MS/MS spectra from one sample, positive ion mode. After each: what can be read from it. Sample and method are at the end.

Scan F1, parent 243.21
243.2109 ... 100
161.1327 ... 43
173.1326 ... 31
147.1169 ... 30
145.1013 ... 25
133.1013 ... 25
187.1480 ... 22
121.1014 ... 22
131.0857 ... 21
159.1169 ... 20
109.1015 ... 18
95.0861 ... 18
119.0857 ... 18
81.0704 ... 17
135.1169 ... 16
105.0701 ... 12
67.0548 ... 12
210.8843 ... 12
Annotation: Small ions: 173.1326 C13H17+, 161.1327 C12H17+, 159.1169 C12H15+, 147.1169 C11H15+, 145.1013 C11H13+, 135.1169 C10H15+, 133.1013 C10H13+, 131.0857 C10H11+, 119.0857 C9H11+, 109.1015 C8H13+, 105.0701 C8H9+, 95.0861 C7H11+, 81.0704 C6H9+, 67.0548 C5H7+. Elutes at 6.5 min.

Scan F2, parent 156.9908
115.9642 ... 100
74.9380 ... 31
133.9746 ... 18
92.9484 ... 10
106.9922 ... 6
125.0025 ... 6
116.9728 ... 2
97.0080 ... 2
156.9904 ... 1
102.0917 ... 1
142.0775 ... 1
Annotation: Reads as inorganic or metal-containing ion. Elutes at 6.6 min.

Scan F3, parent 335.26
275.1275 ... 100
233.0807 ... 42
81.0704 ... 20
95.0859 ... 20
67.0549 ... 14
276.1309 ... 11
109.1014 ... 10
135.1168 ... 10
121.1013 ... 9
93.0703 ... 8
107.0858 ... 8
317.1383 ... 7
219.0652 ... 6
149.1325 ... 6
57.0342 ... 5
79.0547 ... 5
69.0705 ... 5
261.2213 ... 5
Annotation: Small ions: 149.1325 C11H17+, 135.1168 C10H15+, 109.1014 C8H13+, 107.0858 C8H11+, 95.0859 C7H11+, 93.0703 C7H9+, 81.0704 C6H9+, 79.0547 C6H7+, 69.0705 C5H9+, 67.0549 C5H7+. Elutes at 6.5 min.

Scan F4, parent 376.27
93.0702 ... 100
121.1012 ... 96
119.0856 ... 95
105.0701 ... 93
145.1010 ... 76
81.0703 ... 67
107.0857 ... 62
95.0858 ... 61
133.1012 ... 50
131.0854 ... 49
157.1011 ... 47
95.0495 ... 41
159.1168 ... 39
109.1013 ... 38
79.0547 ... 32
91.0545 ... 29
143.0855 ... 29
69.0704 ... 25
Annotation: Ion formula probably C27H35O+. The selected precursor is its M+1 isotope peak. Elutes at 6.6 min.

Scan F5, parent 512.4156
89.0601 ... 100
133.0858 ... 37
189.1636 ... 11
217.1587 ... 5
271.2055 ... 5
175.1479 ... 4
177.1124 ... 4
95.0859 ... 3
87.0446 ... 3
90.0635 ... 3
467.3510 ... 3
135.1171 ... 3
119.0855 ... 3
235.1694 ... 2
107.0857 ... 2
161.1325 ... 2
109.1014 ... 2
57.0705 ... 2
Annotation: Small ions: 133.0858 C6H13O3+, 89.0601 C4H9O2+. Elutes at 6.6 min.

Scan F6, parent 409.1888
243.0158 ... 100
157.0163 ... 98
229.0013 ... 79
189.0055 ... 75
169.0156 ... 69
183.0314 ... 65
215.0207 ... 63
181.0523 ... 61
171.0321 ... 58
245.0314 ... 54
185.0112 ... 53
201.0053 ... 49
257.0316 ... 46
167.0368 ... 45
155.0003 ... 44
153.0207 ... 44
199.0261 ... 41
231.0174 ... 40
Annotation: Reads as metal adduct ion. Elutes at 6.5 min.

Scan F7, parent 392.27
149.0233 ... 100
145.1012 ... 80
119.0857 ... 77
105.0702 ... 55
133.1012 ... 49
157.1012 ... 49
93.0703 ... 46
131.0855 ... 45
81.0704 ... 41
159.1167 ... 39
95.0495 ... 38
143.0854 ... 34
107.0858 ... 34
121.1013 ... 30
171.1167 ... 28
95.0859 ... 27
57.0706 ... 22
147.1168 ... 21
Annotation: Small ions: 171.1167 C13H15+, 159.1167 C12H15+, 157.1012 C12H13+, 147.1168 C11H15+, 145.1012 C11H13+, 143.0854 C11H11+, 133.1012 C10H13+, 131.0855 C10H11+, 119.0857 C9H11+, 107.0858 C8H11+, 105.0702 C8H9+, 95.0859 C7H11+, 95.0495 C6H7O+, 93.0703 C7H9+, 81.0704 C6H9+. Elutes at 6.6 min.

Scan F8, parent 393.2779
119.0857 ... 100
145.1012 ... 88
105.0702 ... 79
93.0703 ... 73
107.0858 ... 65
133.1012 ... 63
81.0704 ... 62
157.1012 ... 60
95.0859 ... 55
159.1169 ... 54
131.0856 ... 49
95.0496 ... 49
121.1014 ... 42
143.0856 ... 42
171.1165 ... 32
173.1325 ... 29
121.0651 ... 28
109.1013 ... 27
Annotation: Small ions: 173.1325 C13H17+, 159.1169 C12H15+, 157.1012 C12H13+, 145.1012 C11H13+, 143.0856 C11H11+, 133.1012 C10H13+, 131.0856 C10H11+, 121.0651 C8H9O+, 119.0857 C9H11+, 109.1013 C8H13+, 107.0858 C8H11+, 105.0702 C8H9+, 95.0859 C7H11+, 95.0496 C6H7O+, 93.0703 C7H9+, 81.0704 C6H9+. Elutes at 6.6 min.

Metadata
Species: Euphorbiaceae
Mass spectrometer: Q-Exactive Plus
Preparation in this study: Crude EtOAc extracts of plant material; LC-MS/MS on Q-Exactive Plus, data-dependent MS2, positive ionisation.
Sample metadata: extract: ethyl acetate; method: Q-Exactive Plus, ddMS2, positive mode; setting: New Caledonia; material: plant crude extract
Project: New Caledonian Euphorbiaceae part2
MassIVE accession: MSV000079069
